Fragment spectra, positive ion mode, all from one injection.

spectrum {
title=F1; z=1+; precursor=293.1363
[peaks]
67.055; 9 C5H7+
71.050; 21 C4H7O+
81.070; 14 C6H9+
93.070; 17 C7H9+
95.049; 10 C6H7O+
95.086; 15 C7H11+
99.044; 24 C5H7O2+
99.080; 9 C6H11O+
105.070; 15 C8H9+
107.086; 18 C8H11+
109.065; 13 C7H9O+
109.101; 11 C8H13+
119.085; 14 C9H11+
123.080; 30 C8H11O+
125.060; 17 C7H9O2+
125.096; 27 C8H13O+
127.112; 13 C8H15O+
133.101; 13 C10H13+
135.081; 11 C9H11O+
137.096; 10 C9H13O+
145.101; 10 C11H13+
147.117; 11 C11H15+
149.096; 15 C10H13O+
151.076; 11 C9H11O2+
151.112; 14 C10H15O+
153.091; 13 C9H13O2+
155.106; 9 C9H15O2+
159.117; 10 C12H15+
161.096; 9 C11H13O+
163.112; 15 C11H15O+
177.127; 11 C12H17O+
207.103; 10 C12H15O3+ (loss of C2H7NaO2)
257.190; 9
275.164; 14
275.201; 25
293.136; 100 precursor
}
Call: Best ion formula, uncertain: C14H22NaO5+. The call may need more than this one scan. (p = 0.50). Eluted at 3.2 min.

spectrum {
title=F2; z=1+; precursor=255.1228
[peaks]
69.034; 5 C4H5O+
81.070; 3
93.070; 2
95.086; 8 C7H11+
97.065; 3
99.080; 2
105.034; 6 C7H5O+
107.085; 2
109.101; 2
121.102; 2
123.080; 13 C8H11O+
133.101; 3
141.091; 31 C8H13O2+
149.060; 14 C9H9O2+
151.075; 12 C9H11O2+
151.113; 3
169.086; 100 C9H13O3+ (loss of C4H6O2)
173.133; 2
209.154; 13
237.148; 3
}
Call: Ion C13H19O5+, likely [M+H]+ of C13H18O5; structure open. (p = 0.86). Eluted at 3.2 min.

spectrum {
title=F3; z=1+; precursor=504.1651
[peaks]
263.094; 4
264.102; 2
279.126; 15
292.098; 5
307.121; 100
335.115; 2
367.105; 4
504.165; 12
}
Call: Ranked ion formulas (unconfirmed): C28H26NO8+ 0.82. If right, neutral C28H25NO8, [M+H]+. Eluted at 3.3 min.

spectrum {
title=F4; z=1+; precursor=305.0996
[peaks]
81.070; 4 C6H9+
93.070; 3 C7H9+
95.049; 4 C6H7O+
95.085; 3 C7H11+
97.065; 2 C6H9O+
99.044; 4 C5H7O2+
105.070; 3 C8H9+
107.085; 2 C8H11+
109.065; 4 C7H9O+
119.086; 3 C9H11+
121.065; 3 C8H9O+
127.112; 2 C8H15O+
133.101; 3 C10H13+
135.080; 5 C9H11O+
137.096; 2 C9H13O+
139.074; 3
147.080; 3 C10H11O+
149.096; 4 C10H13O+
155.107; 3 C9H15O2+
157.101; 2 C12H13+
161.096; 4 C11H13O+
163.075; 3 C10H11O2+
163.112; 2 C11H15O+
165.091; 3 C10H13O2+
169.102; 2 C13H13+
175.112; 2 C12H15O+
177.091; 2 C11H13O2+
180.102; 14
205.121; 2 C11H18NaO2+ (loss of C3O4)
227.144; 2
241.074; 2
245.154; 2
269.154; 3
287.131; 3
287.165; 7
305.100; 100 precursor
}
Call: Best ion formula, uncertain: C14H18NaO6+. (p = 0.53). Eluted at 3.3 min.
Possible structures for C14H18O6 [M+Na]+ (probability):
diethyl 2,5-dioxobicyclo[2.2.2]octane-1,4-dicarboxylate, CCOC(=O)C12CCC(C(=O)OCC)(CC1=O)C(=O)C2: 32%
not listed: 68%

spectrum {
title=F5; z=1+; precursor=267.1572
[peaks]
71.049; 3 C4H7O+
81.070; 3 C6H9+
85.065; 3 C5H9O+
93.070; 3 C7H9+
95.086; 5 C7H11+
97.065; 2 C6H9O+
99.044; 3 C5H7O2+
105.034; 2 C7H5O+
107.086; 3 C8H11+
109.065; 2 C7H9O+
109.101; 2 C8H13+
111.081; 3 C7H11O+
119.086; 2 C9H11+
121.101; 4 C9H13+
123.042; 11 C5H8NaO2+
123.080; 3 C8H11O+
125.096; 4 C8H13O+
135.080; 2 C9H11O+
137.096; 2 C9H13O+
145.101; 2 C11H13+
149.096; 2 C10H13O+
151.073; 11 C7H12NaO2+
163.111; 3 C11H15O+
181.123; 4 C11H17O2+ (loss of C2H7NaO2)
189.127; 2 C13H17O+ (loss of H7NaO3)
191.106; 3
203.145; 2
207.101; 3
207.136; 4 C11H20NaO2+ (loss of C2H4O2)
209.117; 10
225.125; 5
231.139; 3
249.147; 7
249.185; 3
253.118; 13
267.157; 100 precursor
}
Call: Best ion formula, uncertain: C13H24NaO4+. The call may need more than this one scan. (p = 0.70). Eluted at 3.3 min.
Possible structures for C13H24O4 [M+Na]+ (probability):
Brassylic acid, O=C(O)CCCCCCCCCCCC(=O)O: 23%
CC(C)C(O)C1(C)CCC(C(=O)O)C(C)(C)O1: 3%
not listed: 74%

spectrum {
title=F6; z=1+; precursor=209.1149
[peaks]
55.018; 15 C3H3O+
69.034; 5 C4H5O+
71.049; 11 C4H7O+
81.070; 9 C6H9+
83.049; 5 C5H7O+
93.070; 13 C7H9+
95.049; 6 C6H7O+
95.086; 11 C7H11+
97.065; 5 C6H9O+
99.044; 10 C5H7O2+
105.070; 6 C8H9+
107.086; 12 C8H11+
109.065; 7 C7H9O+
109.101; 6 C8H13+
111.044; 5 C6H7O2+ (loss of C4H11NaO)
119.085; 5 C9H11+ (loss of CH7NaO3)
121.065; 10 C8H9O+ (loss of C2H9NaO2)
121.101; 9 C9H13+ (loss of CH5NaO3)
123.080; 15 C8H11O+ (loss of C2H7NaO2)
125.060; 10 C7H9O2+ (loss of C3H9NaO)
131.086; 7 C10H11+ (loss of H7NaO3)
133.101; 12 C10H13+ (loss of H5NaO3)
135.080; 8 C9H11O+ (loss of CH7NaO2)
145.101; 5
149.060; 14
149.096; 9 C10H13O+ (loss of H5NaO2)
149.133; 5
151.112; 18 C10H15O+ (loss of H3NaO2)
153.091; 5 C9H13O2+ (loss of CH5NaO)
163.112; 7
173.132; 8
177.055; 18
191.070; 8
191.106; 9
191.143; 9
209.115; 100 precursor
}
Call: Best ion formula, uncertain: C10H18NaO3+. The call may need more than this one scan. (p = 0.73). Eluted at 3.3 min.

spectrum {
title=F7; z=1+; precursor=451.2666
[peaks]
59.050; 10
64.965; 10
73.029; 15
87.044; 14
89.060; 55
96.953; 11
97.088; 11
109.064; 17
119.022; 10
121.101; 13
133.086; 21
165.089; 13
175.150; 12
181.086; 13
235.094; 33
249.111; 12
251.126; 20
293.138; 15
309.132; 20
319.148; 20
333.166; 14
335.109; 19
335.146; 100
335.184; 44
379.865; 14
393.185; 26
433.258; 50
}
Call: Ranked ion formulas (unconfirmed): C23H40NaO7+ 0.61. If right, neutral C23H40O7, [M+Na]+. If C23H40NaO7+: assigned ions: 433.258 C23H38NaO6+, 335.184 C17H28NaO5+, 335.146 C16H24NaO6+, 309.132 C14H22NaO6+, 251.126 C12H20NaO4+, 235.094 C11H16NaO4+, 181.086 C10H13O3+, 165.089 C8H14NaO2+, 133.086 C6H13O3+, 121.101 C9H13+, 109.064 C7H9O+, 89.060 C4H9O2+, 87.044 C4H7O2+, 73.029 C3H5O2+, 59.050 C3H7O+. Mass differences fit H2O to 433.258. Eluted at 3.3 min.

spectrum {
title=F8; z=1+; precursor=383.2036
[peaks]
55.055; 4 C4H7+
59.050; 6 C3H7O+
80.024; 16
83.049; 3
95.085; 2
97.065; 4 C6H9O+
99.044; 3
101.060; 8 C5H9O2+
109.101; 2
111.081; 2
119.086; 2
121.064; 3
123.042; 100 C5H8NaO2+
125.096; 3
139.075; 8 C8H11O2+
167.068; 18 C7H12NaO3+
207.100; 4
225.110; 6 C10H18NaO4+
229.075; 2
241.086; 2
251.125; 5 C12H20NaO4+
267.119; 4
347.223; 4
365.196; 3
383.206; 45 precursor
}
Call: Best ion formula, uncertain: C18H32NaO7+. Another ion of the same compound would help confirm this. (p = 0.74). Eluted at 3.4 min.

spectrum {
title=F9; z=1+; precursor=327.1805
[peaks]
59.050; 9 C3H7O+
71.050; 4 C4H7O+
81.070; 6 C6H9+
89.060; 4 C4H9O2+
91.054; 5 C7H7+
93.070; 5 C7H9+
95.049; 4 C6H7O+
95.086; 7 C7H11+
97.101; 4
107.085; 5 C8H11+
109.065; 5 C7H9O+
111.080; 4 C7H11O+
113.060; 6 C6H9O2+
119.086; 5 C9H11+
123.080; 10 C8H11O+
125.096; 6 C8H13O+
133.065; 9 C9H9O+
133.101; 4
135.044; 7 C8H7O2+
137.096; 5 C9H13O+
145.065; 25 C10H9O+
145.102; 5 C11H13+
149.096; 6 C10H13O+
155.107; 5 C9H15O2+
163.076; 8 C10H11O2+
165.091; 5 C10H13O2+
183.102; 10 C10H15O3+
189.091; 8
221.118; 100 C13H17O3+
239.128; 54 C13H19O4+ (loss of C4H8O2)
257.138; 11 C13H21O5+ (loss of C4H6O)
265.144; 15 C15H21O4+ (loss of C2H6O2)
273.186; 5
291.165; 4
291.196; 19
327.176; 13
}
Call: Ion C17H27O6+, likely [M+H]+ of C17H26O6; structure open. (p = 0.80). Eluted at 3.4 min.

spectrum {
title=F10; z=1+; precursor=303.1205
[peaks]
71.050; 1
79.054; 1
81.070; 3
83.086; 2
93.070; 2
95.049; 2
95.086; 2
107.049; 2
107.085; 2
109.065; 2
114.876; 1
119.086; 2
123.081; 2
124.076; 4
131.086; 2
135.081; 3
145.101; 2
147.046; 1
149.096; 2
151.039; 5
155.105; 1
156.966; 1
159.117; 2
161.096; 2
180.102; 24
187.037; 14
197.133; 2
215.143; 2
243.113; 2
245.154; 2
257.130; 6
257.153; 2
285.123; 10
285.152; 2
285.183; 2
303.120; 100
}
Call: Best ion formula, uncertain: C15H20NaO5+. Eluted at 3.5 min.

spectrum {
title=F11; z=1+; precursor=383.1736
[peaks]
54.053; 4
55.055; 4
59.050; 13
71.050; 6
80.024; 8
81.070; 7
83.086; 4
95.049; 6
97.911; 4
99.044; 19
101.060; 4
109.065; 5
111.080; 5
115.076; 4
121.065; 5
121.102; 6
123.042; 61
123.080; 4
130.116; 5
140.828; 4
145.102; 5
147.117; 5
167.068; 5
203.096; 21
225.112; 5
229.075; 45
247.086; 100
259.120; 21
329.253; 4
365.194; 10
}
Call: By mass alone: 121.102 C9H13+, 99.044 C5H7O2+, 95.049 C6H7O+, 81.070 C6H9+, 71.050 C4H7O+, 59.050 C3H7O+. Eluted at 3.5 min.

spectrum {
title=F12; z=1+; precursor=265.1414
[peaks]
71.086; 4 C5H11+
73.029; 9 C3H5O2+
81.070; 6 C6H9+
89.060; 10 C4H9O2+
93.070; 5 C7H9+
95.049; 4 C6H7O+
95.086; 8 C7H11+
97.065; 4 C6H9O+
99.044; 4 C5H7O2+
99.080; 4 C6H11O+
105.070; 6 C8H9+
107.086; 7 C8H11+
109.065; 5 C7H9O+
109.101; 5 C8H13+
119.085; 4 C9H11+
121.065; 4 C8H9O+
121.101; 7 C9H13+
123.042; 5 C5H8NaO2+
123.080; 4 C8H11O+
125.096; 3 C8H13O+
135.042; 7 C6H8NaO2+
135.117; 4 C10H15+
145.101; 5 C11H13+
149.096; 7 C10H13O+
159.116; 4 C12H15+
163.075; 4 C10H11O2+
163.112; 4 C11H15O+
167.068; 5 C7H12NaO3+ (loss of C6H10O)
179.106; 3 C11H15O2+ (loss of C2H7NaO2)
205.122; 4 C13H17O2+ (loss of H5NaO2)
207.101; 5
239.096; 7
247.132; 10
247.170; 7
257.106; 3
265.142; 100 precursor
}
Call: Best ion formula, uncertain: C13H22NaO4+. The call may need more than this one scan. (p = 0.51). Eluted at 3.5 min.

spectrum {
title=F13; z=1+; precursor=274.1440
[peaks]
69.070; 4 C5H9+
84.081; 4 C5H10N+
86.097; 14 C5H12N+
112.076; 8 C6H10NO+
115.054; 2
123.044; 10 C7H7O2+
133.065; 3
143.049; 2
147.044; 8 C9H7O2+
151.099; 3
152.107; 8 C9H14NO+
161.060; 9 C10H9O2+
171.044; 6 C11H7O2+
189.055; 88 C11H9O3+ (loss of C5H11N)
274.144; 100 precursor
}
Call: [M+H]+ of C16H19NO3; best candidate, uncertain: O=C(C=CC=Cc1ccc(O)c(O)c1)N1CCCCC1. Class: Piperidines. (p = 0.66). Eluted at 3.6 min.
Possible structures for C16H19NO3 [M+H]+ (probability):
O=C(C=CC=Cc1ccc(O)c(O)c1)N1CCCCC1: 66%
not listed: 34%

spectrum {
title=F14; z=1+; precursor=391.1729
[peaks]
57.034; 3 C3H5O+
57.070; 3 C4H9+
71.050; 3 C4H7O+
71.086; 4 C5H11+
81.070; 3 C6H9+
85.065; 3 C5H9O+
95.049; 5 C6H7O+
95.086; 3 C7H11+
99.044; 5 C5H7O2+
99.080; 3 C6H11O+
103.039; 3 C4H7O3+
105.034; 3 C7H5O+
105.070; 5 C8H9+
107.086; 4 C8H11+
109.065; 3 C7H9O+
111.081; 5 C7H11O+
123.081; 5 C8H11O+
124.021; 2
125.096; 5 C8H13O+
127.075; 2 C7H11O2+
127.112; 3 C8H15O+
149.023; 33 C8H5O3+
149.059; 4
149.096; 4 C10H13O+
167.034; 5 C8H7O4+
197.012; 5
233.078; 8 C11H14NaO4+
275.126; 4 C14H20NaO4+
373.201; 9
373.240; 4
391.171; 100 precursor
}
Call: Best ion formula, uncertain: C19H28NaO7+. The call may need more than this one scan. (p = 0.65). Eluted at 3.6 min.

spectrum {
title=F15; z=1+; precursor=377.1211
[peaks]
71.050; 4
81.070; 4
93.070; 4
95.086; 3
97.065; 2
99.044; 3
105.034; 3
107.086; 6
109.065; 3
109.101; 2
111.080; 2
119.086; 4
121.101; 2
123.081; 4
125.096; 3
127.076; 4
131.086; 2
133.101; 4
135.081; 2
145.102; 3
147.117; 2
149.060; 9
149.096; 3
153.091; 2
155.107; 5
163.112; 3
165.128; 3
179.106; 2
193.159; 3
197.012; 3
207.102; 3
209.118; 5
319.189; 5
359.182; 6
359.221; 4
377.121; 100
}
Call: By mass alone: 165.128 C11H17O+, 163.112 C11H15O+, 155.107 C9H15O2+, 147.117 C11H15+, 145.102 C11H13+, 135.081 C9H11O+, 133.101 C10H13+, 131.086 C10H11+, 127.076 C7H11O2+, 125.096 C8H13O+, 123.081 C8H11O+, 121.101 C9H13+, 119.086 C9H11+, 111.080 C7H11O+, 109.101 C8H13+, 109.065 C7H9O+, 107.086 C8H11+, 99.044 C5H7O2+, 97.065 C6H9O+, 95.086 C7H11+, 93.070 C7H9+, 81.070 C6H9+, 71.050 C4H7O+. Eluted at 3.6 min.

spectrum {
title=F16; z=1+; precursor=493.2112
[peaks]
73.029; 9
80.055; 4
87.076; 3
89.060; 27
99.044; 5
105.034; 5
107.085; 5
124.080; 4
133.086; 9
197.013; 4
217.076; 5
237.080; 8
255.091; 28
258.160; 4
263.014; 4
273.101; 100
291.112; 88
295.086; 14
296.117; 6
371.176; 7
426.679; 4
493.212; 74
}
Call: Ranked ion formulas (unconfirmed): C23H33N4O6S+ 0.12. By mass alone: 133.086 C6H13O3+, 89.060 C4H9O2+, 73.029 C3H5O2+. Eluted at 3.6 min.

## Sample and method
Source: Homo sapiens
Instrument: Q Exactive
Preparation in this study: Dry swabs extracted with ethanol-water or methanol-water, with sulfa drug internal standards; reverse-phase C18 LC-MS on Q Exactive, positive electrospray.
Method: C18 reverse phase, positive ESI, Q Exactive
Material: feces swab
Time: day 12
Clinical group: Staphylococcus aureus device infection
Extract: ethanol-water (9:1)
Treatment: bacteriophage therapy with antibiotics
Data set: Bacteriophage
Tags: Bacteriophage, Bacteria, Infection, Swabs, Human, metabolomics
